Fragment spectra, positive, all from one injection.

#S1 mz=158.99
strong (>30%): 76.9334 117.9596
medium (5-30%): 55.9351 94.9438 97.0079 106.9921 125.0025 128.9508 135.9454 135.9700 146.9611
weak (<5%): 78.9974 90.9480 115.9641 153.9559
Likely inorganic or metal-containing ion. Retention 361 s.

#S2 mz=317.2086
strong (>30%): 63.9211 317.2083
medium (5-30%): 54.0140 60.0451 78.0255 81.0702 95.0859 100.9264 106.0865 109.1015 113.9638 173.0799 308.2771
Low-mass fragments fit 109.1015 C8H13+, 106.0865 C4H12NO2+, 95.0859 C7H11+, 81.0702 C6H9+. Retention 361 s.

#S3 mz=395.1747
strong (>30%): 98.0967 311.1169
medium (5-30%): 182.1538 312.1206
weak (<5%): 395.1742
Low-mass fragments fit 98.0967 C6H12N+. Retention 361 s.

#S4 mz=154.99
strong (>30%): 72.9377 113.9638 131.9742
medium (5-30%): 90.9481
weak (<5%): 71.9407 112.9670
Likely inorganic or metal-containing ion. Retention 361 s.

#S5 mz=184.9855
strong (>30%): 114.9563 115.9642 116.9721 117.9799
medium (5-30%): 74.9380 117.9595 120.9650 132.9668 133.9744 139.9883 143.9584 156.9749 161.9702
Likely inorganic or metal-containing ion. Retention 362 s.

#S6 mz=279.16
strong (>30%): 67.0549 81.0704 95.0858 149.0232
medium (5-30%): 57.0706 69.0703 79.0546 93.0702 107.0857 109.1014 121.1014 123.1170 150.0265
weak (<5%): 55.0548 82.0736 83.0860 94.0735 99.0444 108.0892 119.0856 122.1046 133.1012 135.1168 137.1326 147.1167 149.1327
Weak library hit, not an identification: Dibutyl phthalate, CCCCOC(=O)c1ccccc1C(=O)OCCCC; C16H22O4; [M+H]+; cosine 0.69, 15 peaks. Low-mass fragments fit 123.1170 C9H15+, 121.1014 C9H13+, 109.1014 C8H13+, 107.0857 C8H11+, 95.0858 C7H11+, 93.0702 C7H9+, 81.0704 C6H9+, 79.0546 C6H7+, 69.0703 C5H9+, 67.0549 C5H7+. Retention 363 s.

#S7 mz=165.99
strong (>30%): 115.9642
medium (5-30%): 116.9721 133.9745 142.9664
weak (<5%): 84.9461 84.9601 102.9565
Likely inorganic or metal-containing ion. Retention 363 s.

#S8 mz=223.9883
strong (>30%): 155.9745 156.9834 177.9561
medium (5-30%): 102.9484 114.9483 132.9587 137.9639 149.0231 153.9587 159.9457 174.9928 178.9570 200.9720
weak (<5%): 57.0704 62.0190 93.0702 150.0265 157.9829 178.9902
Likely inorganic or metal-containing ion. Retention 364 s.

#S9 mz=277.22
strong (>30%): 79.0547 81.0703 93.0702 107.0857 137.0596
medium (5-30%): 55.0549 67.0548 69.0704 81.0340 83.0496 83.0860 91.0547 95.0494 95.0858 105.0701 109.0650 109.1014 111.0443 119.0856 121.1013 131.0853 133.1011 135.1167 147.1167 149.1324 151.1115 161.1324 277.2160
Low-mass fragments fit 69.0704 C5H9+, 67.0548 C5H7+. Retention 364 s.

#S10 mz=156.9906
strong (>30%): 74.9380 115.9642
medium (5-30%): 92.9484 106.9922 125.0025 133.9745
Likely inorganic or metal-containing ion. Retention 364 s.

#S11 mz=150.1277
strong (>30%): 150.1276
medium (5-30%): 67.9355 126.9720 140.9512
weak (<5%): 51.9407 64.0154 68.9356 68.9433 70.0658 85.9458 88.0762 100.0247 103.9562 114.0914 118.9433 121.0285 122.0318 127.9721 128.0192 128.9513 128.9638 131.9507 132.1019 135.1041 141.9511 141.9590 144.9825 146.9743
Unknown. Retention 365 s.

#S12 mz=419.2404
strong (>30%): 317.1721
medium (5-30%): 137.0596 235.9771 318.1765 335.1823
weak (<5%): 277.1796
Not annotated. Retention 365 s.

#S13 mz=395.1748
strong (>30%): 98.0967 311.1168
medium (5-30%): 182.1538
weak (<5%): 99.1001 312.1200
Low-mass fragments fit 98.0967 C6H12N+. Retention 365 s.

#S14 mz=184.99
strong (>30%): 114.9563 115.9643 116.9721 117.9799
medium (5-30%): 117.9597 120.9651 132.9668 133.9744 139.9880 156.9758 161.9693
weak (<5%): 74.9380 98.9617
Likely inorganic or metal-containing ion. Retention 365 s.

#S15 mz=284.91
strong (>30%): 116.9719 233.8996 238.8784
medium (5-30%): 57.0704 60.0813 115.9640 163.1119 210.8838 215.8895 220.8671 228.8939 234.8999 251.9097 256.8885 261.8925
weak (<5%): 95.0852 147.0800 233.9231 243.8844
Likely inorganic or metal-containing ion. Retention 366 s.

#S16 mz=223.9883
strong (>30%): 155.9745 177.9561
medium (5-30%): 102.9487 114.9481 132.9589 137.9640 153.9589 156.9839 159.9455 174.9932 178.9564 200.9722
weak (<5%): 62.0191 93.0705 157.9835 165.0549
Likely inorganic or metal-containing ion. Retention 367 s.

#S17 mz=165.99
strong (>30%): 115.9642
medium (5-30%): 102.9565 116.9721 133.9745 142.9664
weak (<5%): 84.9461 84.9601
Likely inorganic or metal-containing ion. Retention 367 s.

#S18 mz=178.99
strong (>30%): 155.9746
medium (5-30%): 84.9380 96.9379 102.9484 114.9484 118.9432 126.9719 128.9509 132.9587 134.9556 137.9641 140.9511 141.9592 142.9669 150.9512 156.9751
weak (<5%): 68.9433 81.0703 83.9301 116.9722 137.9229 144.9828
Likely inorganic or metal-containing ion. Retention 367 s.

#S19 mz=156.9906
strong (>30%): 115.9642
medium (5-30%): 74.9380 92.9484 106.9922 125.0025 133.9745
Likely inorganic or metal-containing ion. Retention 367 s.

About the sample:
Organism or sample type: Euphorbiaceae
Acquired on: Q-Exactive Plus
Preparation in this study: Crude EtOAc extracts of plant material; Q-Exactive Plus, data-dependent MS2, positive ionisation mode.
Method: Q-Exactive Plus, ddMS2, positive mode
Extract: ethyl acetate
Setting: New Caledonia
Material: plant crude extract
Title: New Caledonian Euphorbiaceae part1
Keywords: euphorbiaceae, new-caledonia
